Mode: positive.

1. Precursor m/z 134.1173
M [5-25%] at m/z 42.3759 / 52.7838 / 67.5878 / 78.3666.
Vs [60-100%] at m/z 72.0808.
Composition C6H16NO2+; not identified further. A better scan would help confirm this. Estimated probability 0.96. Eluted at 10.9 min. Collision energy 50.
Peak formulas, by exact mass: 72.0808 C4H10N+ (C2H6O2 lost)

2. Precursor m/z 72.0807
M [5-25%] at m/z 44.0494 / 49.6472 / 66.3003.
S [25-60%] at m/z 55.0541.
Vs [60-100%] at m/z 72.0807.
Ion C4H10N+, likely [M+H]+ of C4H9N; structure open. Estimated probability 0.88. Eluted at 10.9 min. Collision energy 50.
Ranked candidates: Pyrrolidine, C1CCNC1 as [M+H]+ (0.22); 1-aminobutan-2-ol, CCC(O)CN as [M+H-H2O]+ (0.03); none of these (0.75)
Peak formulas, by exact mass: 44.0494 C2H6N+ (C2H4 lost); 55.0541 C4H7+ (NH3 lost); 72.0807 C4H10N+ (precursor)

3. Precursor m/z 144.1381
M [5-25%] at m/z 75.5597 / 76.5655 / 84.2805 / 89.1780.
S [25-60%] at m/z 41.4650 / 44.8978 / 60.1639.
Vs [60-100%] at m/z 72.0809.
Composition C8H18NO+; not identified further. A better scan would help confirm this. Some main peaks are unassigned, so the spectrum may be mixed. The spectrum may be mixed. Eluted at 10.9 min. Collision energy 50.

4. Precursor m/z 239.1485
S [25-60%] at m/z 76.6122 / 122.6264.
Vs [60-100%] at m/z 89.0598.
Composition C10H23O6+; not identified further. A better scan would help confirm this. Estimated probability 0.94. Eluted at 10.9 min. Collision energy 50.
Ranked candidates for C10H22O6 [M+H]+: pentaethylene glycol, OCCOCCOCCOCCOCCO (0.42); none of these (0.58)
Peak formulas, by exact mass: 89.0598 C4H9O2+

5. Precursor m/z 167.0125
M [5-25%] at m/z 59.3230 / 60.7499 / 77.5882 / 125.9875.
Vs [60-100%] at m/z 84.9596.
Likely inorganic or metal-containing ion. A better scan would help confirm this. Estimated probability 0.78. Eluted at 10.9 min. Collision energy 50.

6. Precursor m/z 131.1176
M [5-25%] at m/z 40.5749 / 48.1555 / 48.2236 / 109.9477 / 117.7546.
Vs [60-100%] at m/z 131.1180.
Composition C6H15N2O+; not identified further. A better scan would help confirm this. Eluted at 10.9 min. Collision energy 50.

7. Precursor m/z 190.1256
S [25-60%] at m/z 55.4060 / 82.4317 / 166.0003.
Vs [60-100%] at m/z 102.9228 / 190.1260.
Composition C9H20NOS+; not identified further. A better scan would help confirm this. Some main peaks are unassigned, so the spectrum may be mixed. Eluted at 10.9 min. Collision energy 50.

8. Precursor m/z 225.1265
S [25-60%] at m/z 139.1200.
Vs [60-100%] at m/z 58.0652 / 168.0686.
Tentative composition C8H21N2O3S+. Estimated probability 0.90. Eluted at 10.9 min. Collision energy 50.
Peak formulas, by exact mass: 58.0652 C3H8N+; 168.0686 C5H14NO3S+ (C3H7N lost)

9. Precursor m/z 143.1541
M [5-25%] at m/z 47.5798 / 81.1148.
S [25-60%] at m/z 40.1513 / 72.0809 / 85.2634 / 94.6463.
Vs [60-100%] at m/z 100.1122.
Composition C8H19N2+; not identified further. Estimated probability 1.00. Eluted at 10.9 min. Collision energy 50.
Peak formulas, by exact mass: 72.0809 C4H10N+ (C4H9N lost); 100.1122 C6H14N+ (C2H5N lost)

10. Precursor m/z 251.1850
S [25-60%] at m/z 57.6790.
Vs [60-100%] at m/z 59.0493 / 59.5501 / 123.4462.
Tentative composition C12H27O5+. A better scan would help confirm this. Some main peaks are unassigned, so the spectrum may be mixed. Eluted at 10.9 min. Collision energy 50.

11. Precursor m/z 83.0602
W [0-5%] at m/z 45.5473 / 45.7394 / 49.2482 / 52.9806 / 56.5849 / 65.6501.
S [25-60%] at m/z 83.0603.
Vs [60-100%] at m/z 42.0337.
Composition C4H7N2+; not identified further. A better scan would help confirm this. Estimated probability 0.98. Eluted at 10.9 min. Collision energy 50.
Peak formulas, by exact mass: 42.0337 C2H4N+ (C2H3N lost); 83.0603 C4H7N2+ (precursor)

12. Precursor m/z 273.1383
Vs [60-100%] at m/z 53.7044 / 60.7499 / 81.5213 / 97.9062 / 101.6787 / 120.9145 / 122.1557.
Composition C19H17N2+; not identified further. A better scan would help confirm this. Some main peaks are unassigned, so the spectrum may be mixed. The spectrum may be mixed. Eluted at 10.9 min. Collision energy 50.

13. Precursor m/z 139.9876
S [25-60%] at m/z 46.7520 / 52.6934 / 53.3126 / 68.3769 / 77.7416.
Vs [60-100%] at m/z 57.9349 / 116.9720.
Likely inorganic or metal-containing ion. Estimated probability 0.80. Eluted at 10.9 min. Collision energy 50.

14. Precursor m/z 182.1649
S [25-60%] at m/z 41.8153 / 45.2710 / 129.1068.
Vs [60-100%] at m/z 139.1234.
Composition C10H20N3+; not identified further. A better scan would help confirm this. Some main peaks are unassigned, so the spectrum may be mixed. Eluted at 10.9 min. Collision energy 50.

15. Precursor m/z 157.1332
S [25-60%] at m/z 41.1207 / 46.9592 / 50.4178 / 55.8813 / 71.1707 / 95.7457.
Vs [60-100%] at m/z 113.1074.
Composition C8H17N2O+; not identified further. Some main peaks are unassigned, so the spectrum may be mixed. Eluted at 10.9 min. Collision energy 50.

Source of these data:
MS platform: Thermo Orbitrap Exploris 240
Run type: blank
Data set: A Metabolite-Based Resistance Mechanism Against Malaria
